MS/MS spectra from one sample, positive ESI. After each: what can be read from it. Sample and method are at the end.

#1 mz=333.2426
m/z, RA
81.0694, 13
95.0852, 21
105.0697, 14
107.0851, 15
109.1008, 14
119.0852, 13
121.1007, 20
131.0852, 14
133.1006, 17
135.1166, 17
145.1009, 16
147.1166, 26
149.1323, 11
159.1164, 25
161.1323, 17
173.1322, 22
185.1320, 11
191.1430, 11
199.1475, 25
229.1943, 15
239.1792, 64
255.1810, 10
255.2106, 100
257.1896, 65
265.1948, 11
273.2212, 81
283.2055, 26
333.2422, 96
C21H33O3+; most likely C21H32O3 as [M+H]+. No structure assigned. RT = 12.5 min.
Annotated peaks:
333.2422: C21H33O3+ (precursor)
283.2055: C20H27O+ (CH6O2 lost)
273.2212: C19H29O+ (C2H4O2 lost)
265.1948: C20H25+ (CH8O3 lost)
257.1896: C18H25O+ (C3H8O2 lost)
255.2106: C19H27+ (C2H6O3 lost)
239.1792: C18H23+ (C3H10O3 lost)
229.1943: C17H25+
199.1475: C15H19+
191.1430: C13H19O+
185.1320: C14H17+
173.1322: C13H17+
161.1323: C12H17+
159.1164: C12H15+
149.1323: C11H17+
147.1166: C11H15+
145.1009: C11H13+
135.1166: C10H15+
133.1006: C10H13+
131.0852: C10H11+
121.1007: C9H13+
119.0852: C9H11+
109.1008: C8H13+
107.0851: C8H11+
105.0697: C8H9+
95.0852: C7H11+
81.0694: C6H9+
Chance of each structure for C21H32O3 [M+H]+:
COC(=O)C1(C)CCCC2(C)C1CCC13CC(C)(CCC12)CC3=O, p=6%
COC(=O)C1(C)CCCC2(C)C3CCC4CC3(CCC12)CC41CO1, p=4%
something else, p=90%

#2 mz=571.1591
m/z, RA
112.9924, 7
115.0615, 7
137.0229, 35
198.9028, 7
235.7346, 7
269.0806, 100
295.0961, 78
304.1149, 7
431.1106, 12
Tentative composition C32H27O10+. This scan alone may not settle the call. RT = 12.6 min.
Annotated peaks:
431.1106: C25H19O7+
295.0961: C18H15O4+
269.0806: C16H13O4+
137.0229: C7H5O3+

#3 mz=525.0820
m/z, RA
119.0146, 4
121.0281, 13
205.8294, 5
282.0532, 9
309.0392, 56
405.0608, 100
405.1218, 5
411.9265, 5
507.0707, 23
C29H17O10+; most likely C29H16O10 as [M+H]+. No structure assigned. RT = 12.5 min

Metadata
Mass spectrometer: Orbitrap Fusion
Study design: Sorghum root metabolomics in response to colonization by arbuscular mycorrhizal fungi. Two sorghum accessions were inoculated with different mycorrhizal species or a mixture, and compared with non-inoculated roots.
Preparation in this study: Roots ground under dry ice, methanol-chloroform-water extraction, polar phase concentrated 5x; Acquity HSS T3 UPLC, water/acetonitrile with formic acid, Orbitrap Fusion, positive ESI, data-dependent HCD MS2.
Run type: pooled QC
Method: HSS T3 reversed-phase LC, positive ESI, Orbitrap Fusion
Data set: Sorghum Root Metabolomics
Keywords: Sorghum, root, plant
